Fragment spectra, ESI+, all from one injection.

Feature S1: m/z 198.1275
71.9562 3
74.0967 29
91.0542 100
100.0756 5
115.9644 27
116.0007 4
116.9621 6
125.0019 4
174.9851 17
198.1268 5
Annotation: The ion is C14H16N+. Likely class: Benzene and substituted derivatives. This scan alone may not settle the call. (p = 0.98). Eluted at 3.0 min.
Peak assignments: 198.1268: precursor | 91.0542: C7H7+

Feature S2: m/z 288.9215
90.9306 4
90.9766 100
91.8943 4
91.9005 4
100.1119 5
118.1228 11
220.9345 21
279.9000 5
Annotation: Reads as inorganic or metal-containing ion. (p = 0.80). Eluted at 5.1 min.

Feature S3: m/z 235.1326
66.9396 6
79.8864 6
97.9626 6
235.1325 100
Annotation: Tentative composition C14H19O3+. Another ion of the same compound would help confirm this. Eluted at 5.4 min.

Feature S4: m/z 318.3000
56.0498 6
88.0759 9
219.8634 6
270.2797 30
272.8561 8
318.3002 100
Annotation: Ion C18H40NO3+, likely [M+H]+ of C18H39NO3; structure open. (p = 0.73). Eluted at 5.8 min.
Peak assignments: 318.3002: precursor | 270.2797: C17H36NO+ (loss of CH4O2) | 88.0759: C4H10NO+ | 56.0498: C3H6N+

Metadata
Acquired on: Q Exactive
Run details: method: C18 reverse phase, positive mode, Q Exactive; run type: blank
Data set: CMI - SEED - Cecum Metabolomics
MassIVE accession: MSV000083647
